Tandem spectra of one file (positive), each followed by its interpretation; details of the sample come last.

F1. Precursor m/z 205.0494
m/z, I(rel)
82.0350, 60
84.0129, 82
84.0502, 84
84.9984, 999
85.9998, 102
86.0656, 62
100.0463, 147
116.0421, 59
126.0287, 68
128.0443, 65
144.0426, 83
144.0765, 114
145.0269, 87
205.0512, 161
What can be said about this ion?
Low-mass fragments fit 144.0765 C5H10N3O2+. Retention time: 0.3 min.

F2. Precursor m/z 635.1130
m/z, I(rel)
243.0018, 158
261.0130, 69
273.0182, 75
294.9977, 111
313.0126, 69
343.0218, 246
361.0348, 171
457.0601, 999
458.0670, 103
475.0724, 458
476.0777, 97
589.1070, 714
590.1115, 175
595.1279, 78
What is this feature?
Mass differences fit CH2O2 to 589.1070. Formula candidates: C25H23N4O16+ 0.16. Retention time: 1.0 min.

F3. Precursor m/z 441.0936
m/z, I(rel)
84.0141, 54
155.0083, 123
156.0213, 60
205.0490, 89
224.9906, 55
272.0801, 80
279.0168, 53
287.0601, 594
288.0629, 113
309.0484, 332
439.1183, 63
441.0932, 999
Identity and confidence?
Formula candidates: C13H21N4O11S+ 0.17. Retention time: 1.1 min.

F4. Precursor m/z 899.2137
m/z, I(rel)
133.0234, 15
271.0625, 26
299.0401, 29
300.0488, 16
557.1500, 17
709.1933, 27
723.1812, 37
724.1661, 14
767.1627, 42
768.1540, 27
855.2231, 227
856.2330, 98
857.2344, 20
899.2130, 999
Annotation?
Mass differences fit CO2 to 855.2231, C6H8O6 to 723.1812. Retention time: 2.5 min.

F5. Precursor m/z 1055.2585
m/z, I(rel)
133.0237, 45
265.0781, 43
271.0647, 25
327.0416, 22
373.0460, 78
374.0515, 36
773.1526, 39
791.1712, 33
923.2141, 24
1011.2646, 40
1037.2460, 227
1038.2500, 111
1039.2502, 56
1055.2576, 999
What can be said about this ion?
Mass differences fit H2O to 1037.2460, CO2 to 1011.2646, C5H8O4 to 923.2141. Retention time: 2.6 min.

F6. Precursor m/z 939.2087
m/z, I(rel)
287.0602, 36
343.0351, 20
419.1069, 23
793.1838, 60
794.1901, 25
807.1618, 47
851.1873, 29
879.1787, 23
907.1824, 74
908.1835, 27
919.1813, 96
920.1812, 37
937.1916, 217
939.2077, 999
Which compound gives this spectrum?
Mass differences fit CH4O to 907.1824, C5H8O4 to 807.1618. Retention time: 2.7 min.

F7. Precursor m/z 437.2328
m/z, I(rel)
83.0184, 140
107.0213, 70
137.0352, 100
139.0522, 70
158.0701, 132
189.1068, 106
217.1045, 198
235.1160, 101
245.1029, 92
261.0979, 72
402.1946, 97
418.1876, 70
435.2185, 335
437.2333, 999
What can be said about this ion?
Mass differences fit H2O + NH3 to 402.1946. Retention time: 2.9 min.

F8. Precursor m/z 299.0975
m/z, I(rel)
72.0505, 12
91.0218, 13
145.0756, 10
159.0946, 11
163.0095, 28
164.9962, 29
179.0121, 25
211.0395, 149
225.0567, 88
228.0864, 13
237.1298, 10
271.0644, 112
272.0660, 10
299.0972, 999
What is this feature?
Mass differences fit C2H4 to 271.0644. Low-mass fragments fit 145.0756 C9H9N2+. Retention time: 3.6 min.

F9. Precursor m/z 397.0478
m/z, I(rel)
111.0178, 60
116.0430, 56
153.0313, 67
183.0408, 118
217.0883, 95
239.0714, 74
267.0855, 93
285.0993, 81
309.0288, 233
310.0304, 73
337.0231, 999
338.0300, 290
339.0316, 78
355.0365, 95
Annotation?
Formula candidates: C17H12F3N2O4S+ 0.10. Retention time: 3.7 min.

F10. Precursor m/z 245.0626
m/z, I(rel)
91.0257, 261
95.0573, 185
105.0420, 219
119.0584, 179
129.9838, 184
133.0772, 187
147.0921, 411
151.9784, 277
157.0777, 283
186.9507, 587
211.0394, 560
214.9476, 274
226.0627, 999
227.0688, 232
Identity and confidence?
No annotation. Retention time: 4.2 min.

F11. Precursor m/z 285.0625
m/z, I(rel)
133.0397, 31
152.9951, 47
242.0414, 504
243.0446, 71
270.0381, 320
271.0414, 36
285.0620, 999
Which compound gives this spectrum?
Formula candidates: C12H13O8+ 0.16. Retention time: 4.2 min.

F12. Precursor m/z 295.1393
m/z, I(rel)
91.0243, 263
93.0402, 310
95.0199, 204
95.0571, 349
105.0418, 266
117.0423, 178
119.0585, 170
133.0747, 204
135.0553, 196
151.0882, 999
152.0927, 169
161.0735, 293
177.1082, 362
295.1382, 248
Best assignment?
No confident match or formula. Retention time: 4.3 min.

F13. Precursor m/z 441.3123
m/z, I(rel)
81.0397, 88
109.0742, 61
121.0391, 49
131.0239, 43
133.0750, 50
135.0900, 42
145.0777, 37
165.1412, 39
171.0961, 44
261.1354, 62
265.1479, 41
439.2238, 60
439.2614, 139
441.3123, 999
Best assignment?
Unknown. Retention time: 4.3 min.

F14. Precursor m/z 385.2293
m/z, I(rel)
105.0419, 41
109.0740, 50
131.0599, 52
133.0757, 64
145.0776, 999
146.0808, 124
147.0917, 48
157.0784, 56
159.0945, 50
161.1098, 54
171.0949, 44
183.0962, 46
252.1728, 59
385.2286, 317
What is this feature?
Low-mass fragments fit 133.0757 C8H9N2+, 131.0599 C8H7N2+. Retention time: 4.5 min.

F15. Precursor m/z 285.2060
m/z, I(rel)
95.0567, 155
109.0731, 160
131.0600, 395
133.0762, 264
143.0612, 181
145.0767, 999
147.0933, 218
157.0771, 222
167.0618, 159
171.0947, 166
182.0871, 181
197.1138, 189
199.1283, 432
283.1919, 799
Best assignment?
Low-mass fragments fit 133.0762 C8H9N2+, 131.0600 C8H7N2+. Retention time: 4.5 min.

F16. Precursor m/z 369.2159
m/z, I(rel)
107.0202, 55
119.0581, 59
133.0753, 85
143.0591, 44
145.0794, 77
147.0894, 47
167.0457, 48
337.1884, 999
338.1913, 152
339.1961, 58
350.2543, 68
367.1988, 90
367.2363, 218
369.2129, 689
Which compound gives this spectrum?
Mass differences fit CH4O to 337.1884. Low-mass fragments fit 133.0753 C8H9N2+. Retention time: 4.7 min.

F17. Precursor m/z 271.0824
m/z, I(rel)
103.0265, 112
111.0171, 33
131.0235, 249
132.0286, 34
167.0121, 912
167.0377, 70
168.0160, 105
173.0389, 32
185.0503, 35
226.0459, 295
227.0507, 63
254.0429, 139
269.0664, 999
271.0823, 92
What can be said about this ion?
Formula candidates: C12H15O7+ 0.78; C13H11N4O3+ 0.09. If right, neutral C12H14O7, [M+H]+. Retention time: 4.8 min.

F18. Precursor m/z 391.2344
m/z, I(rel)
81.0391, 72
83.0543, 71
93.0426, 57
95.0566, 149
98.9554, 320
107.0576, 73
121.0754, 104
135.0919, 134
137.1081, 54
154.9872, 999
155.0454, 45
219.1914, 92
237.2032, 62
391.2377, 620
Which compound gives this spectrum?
Low-mass fragments fit 137.1081 C8H13N2+, 135.0919 C8H11N2+, 121.0754 C7H9N2+. Retention time: 4.9 min.

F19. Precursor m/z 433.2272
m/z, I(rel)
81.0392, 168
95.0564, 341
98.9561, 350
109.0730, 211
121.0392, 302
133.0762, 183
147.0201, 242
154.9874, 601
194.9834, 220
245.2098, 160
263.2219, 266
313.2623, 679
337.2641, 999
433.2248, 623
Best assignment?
Low-mass fragments fit 133.0762 C8H9N2+. Retention time: 5.3 min.

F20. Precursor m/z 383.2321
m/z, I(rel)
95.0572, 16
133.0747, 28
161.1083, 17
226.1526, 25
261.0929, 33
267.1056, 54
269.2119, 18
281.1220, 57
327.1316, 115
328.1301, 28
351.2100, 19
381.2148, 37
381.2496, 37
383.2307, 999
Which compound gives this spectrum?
Unassigned. Retention time: 5.3 min.

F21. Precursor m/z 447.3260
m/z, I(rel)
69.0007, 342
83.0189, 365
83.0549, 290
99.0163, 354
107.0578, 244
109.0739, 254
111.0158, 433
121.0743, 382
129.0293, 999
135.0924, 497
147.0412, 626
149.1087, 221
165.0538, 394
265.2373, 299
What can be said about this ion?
No confident match or formula. Retention time: 5.5 min.

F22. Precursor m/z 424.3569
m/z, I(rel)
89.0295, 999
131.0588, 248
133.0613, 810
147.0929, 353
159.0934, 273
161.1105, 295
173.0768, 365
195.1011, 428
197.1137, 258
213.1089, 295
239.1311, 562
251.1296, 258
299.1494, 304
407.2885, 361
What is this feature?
No annotation. Retention time: 5.5 min.

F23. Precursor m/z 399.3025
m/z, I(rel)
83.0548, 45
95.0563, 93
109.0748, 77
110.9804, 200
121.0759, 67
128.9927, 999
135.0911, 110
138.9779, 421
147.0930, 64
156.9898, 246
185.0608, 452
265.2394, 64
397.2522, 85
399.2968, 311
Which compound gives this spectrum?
Low-mass fragments fit 135.0911 C8H11N2+, 121.0759 C7H9N2+. Retention time: 5.6 min.

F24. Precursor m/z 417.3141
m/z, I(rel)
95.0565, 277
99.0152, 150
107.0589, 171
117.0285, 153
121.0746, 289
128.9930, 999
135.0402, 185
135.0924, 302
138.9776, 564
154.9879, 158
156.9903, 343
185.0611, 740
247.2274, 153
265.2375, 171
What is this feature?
Unknown. Retention time: 5.6 min.

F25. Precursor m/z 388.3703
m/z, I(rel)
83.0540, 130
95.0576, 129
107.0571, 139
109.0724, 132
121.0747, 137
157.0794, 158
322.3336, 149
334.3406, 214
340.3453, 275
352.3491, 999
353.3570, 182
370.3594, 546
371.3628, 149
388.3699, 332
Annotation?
Mass differences fit H2O to 370.3594, 2 H2O to 352.3491. Retention time: 5.7 min.

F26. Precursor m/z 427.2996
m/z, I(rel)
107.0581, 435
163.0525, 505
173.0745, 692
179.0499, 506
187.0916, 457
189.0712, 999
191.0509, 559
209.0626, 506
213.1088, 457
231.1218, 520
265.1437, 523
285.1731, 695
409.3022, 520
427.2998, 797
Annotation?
Unknown. Retention time: 5.9 min.

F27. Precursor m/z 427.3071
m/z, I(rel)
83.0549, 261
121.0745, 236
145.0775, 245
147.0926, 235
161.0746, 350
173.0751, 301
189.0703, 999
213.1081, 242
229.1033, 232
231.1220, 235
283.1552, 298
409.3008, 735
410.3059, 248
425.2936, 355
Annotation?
Not annotated. Retention time: 6.1 min.

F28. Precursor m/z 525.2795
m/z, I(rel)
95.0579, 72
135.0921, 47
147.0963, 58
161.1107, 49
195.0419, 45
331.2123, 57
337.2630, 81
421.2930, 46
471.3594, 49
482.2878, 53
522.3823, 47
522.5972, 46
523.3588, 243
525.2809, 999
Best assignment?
Low-mass fragments fit 135.0921 C8H11N2+. Retention time: 6.2 min.

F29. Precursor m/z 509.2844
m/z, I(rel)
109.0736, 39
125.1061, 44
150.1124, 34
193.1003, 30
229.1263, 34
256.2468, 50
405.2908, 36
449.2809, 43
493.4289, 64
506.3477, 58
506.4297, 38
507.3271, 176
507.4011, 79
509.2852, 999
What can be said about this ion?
Low-mass fragments fit 150.1124 C6H16NO3+. Retention time: 6.4 min.

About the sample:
Organism or sample type: Phylloporus arenicola
Instrument: impact HD
Study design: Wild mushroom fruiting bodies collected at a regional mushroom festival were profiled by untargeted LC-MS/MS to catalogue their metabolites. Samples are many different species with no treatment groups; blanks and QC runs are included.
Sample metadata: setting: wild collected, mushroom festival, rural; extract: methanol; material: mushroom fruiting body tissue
Title: Mount Pisgah Mushrooms 2019 Samples
